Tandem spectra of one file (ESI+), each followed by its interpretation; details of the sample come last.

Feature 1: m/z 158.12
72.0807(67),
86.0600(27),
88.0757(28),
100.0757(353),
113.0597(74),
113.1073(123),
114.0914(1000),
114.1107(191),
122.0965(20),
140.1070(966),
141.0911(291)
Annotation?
Unknown. tR 3971 s.

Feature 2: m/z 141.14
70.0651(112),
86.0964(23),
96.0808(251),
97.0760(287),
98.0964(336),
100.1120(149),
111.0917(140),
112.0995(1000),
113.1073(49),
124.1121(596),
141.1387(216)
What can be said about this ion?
Small ions: 124.1121 C8H14N+, 111.0917 C6H11N2+, 100.1120 C6H14N+, 98.0964 C6H12N+, 97.0760 C5H9N2+, 96.0808 C6H10N+, 70.0651 C4H8N+. tR 3990 s.

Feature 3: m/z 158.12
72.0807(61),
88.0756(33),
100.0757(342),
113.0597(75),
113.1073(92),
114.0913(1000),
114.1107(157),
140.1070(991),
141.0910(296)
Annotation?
No confident match or formula. tR 4005 s.

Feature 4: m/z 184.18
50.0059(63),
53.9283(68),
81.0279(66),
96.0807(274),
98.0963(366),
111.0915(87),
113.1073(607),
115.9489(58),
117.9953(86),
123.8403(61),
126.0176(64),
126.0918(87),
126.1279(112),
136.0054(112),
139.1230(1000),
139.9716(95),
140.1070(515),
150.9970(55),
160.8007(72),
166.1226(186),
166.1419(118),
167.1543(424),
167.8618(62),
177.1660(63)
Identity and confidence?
Small ions: 167.1543 C10H19N2+, 139.1230 C8H15N2+, 126.1279 C8H16N+, 113.1073 C6H13N2+, 111.0915 C6H11N2+, 98.0963 C6H12N+, 96.0807 C6H10N+. tR 4037 s.

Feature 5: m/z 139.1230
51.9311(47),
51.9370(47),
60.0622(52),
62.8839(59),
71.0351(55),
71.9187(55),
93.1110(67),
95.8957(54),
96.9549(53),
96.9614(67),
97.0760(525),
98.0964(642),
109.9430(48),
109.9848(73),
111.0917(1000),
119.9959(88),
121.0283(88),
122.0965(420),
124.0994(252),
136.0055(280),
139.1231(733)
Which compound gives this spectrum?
Small ions: 122.0965 C8H12N+, 111.0917 C6H11N2+, 98.0964 C6H12N+, 97.0760 C5H9N2+. tR 4039 s.

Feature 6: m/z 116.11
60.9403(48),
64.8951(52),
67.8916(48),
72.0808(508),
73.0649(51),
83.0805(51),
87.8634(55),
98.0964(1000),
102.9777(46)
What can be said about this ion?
Not annotated. tR 4044 s.

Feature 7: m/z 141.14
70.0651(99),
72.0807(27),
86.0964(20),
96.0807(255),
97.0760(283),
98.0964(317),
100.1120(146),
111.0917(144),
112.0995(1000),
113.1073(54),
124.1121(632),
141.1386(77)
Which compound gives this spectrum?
Small ions: 124.1121 C8H14N+, 113.1073 C6H13N2+, 111.0917 C6H11N2+, 100.1120 C6H14N+, 98.0964 C6H12N+, 97.0760 C5H9N2+, 96.0807 C6H10N+, 70.0651 C4H8N+. tR 4060 s.

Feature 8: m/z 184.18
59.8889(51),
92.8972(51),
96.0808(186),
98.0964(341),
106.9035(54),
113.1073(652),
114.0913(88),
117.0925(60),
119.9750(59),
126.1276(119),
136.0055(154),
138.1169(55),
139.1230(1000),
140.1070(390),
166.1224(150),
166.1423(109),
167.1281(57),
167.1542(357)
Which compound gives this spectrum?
Small ions: 167.1542 C10H19N2+, 139.1230 C8H15N2+, 126.1276 C8H16N+, 113.1073 C6H13N2+, 98.0964 C6H12N+, 96.0808 C6H10N+. tR 4072 s.

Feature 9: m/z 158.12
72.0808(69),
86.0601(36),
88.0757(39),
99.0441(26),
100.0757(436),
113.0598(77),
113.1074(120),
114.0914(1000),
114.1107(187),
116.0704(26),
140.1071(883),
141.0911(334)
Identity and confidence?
Unassigned. tR 4110 s.

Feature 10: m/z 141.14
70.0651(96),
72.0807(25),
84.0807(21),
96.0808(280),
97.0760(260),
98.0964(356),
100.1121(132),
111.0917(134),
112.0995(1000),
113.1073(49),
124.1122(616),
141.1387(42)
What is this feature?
Small ions: 124.1122 C8H14N+, 111.0917 C6H11N2+, 100.1121 C6H14N+, 98.0964 C6H12N+, 97.0760 C5H9N2+, 96.0808 C6H10N+, 70.0651 C4H8N+. tR 4129 s.

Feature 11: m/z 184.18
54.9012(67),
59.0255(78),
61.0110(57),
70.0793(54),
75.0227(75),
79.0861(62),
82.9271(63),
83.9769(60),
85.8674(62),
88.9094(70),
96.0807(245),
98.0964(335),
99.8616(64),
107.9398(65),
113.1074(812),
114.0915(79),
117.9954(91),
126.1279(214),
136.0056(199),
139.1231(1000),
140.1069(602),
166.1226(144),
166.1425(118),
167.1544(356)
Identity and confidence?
Small ions: 167.1544 C10H19N2+, 139.1231 C8H15N2+, 126.1279 C8H16N+, 113.1074 C6H13N2+, 98.0964 C6H12N+, 96.0807 C6H10N+. tR 4140 s.

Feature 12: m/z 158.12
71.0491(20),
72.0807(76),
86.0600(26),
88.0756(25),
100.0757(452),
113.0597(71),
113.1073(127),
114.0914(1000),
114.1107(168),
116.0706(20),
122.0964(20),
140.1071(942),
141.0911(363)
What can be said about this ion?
No annotation. tR 4144 s.

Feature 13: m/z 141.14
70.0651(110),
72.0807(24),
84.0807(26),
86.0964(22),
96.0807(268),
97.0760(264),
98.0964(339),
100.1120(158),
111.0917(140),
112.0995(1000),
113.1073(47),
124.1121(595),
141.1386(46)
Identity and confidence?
Small ions: 124.1121 C8H14N+, 111.0917 C6H11N2+, 100.1120 C6H14N+, 98.0964 C6H12N+, 97.0760 C5H9N2+, 96.0807 C6H10N+, 70.0651 C4H8N+. tR 4164 s.

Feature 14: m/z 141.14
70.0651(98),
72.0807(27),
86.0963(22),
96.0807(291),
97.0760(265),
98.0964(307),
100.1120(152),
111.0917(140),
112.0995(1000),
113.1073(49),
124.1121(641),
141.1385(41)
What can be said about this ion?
Small ions: 124.1121 C8H14N+, 111.0917 C6H11N2+, 100.1120 C6H14N+, 98.0964 C6H12N+, 97.0760 C5H9N2+, 96.0807 C6H10N+, 70.0651 C4H8N+. tR 4198 s.

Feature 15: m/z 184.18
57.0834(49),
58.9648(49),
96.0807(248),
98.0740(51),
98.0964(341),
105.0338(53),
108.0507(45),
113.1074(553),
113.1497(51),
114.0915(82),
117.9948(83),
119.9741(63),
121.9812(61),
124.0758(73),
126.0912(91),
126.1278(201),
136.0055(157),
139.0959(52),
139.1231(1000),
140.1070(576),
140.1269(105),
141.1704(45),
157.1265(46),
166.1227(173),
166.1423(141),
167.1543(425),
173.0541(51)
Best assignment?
Small ions: 167.1543 C10H19N2+, 139.1231 C8H15N2+, 126.1278 C8H16N+, 113.1074 C6H13N2+, 98.0964 C6H12N+, 96.0807 C6H10N+. tR 4210 s.

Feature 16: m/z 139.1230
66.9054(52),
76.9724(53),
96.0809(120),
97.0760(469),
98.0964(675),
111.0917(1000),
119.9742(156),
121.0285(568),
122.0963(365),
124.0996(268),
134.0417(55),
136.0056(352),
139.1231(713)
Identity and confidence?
Small ions: 122.0963 C8H12N+, 111.0917 C6H11N2+, 98.0964 C6H12N+, 97.0760 C5H9N2+, 96.0809 C6H10N+. tR 4213 s.

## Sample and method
Source given for the study: environmental samples
MS platform: LTQ Orbitrap Velos Pro
Study design: Stream water from hydraulic-fracturing-impacted and unimpacted streams was amended with the biocide DBNPA and incubated in microcosms. The study looks for DBNPA degradation products and brominated by-products over time in biotic and abiotic microcosms.
Material: stream water
Treatment: DBNPA biocide
Setting: West Elk stream
Microcosm type: abiotic
Health: hydraulic fracturing unimpacted
Time: day 14
Study: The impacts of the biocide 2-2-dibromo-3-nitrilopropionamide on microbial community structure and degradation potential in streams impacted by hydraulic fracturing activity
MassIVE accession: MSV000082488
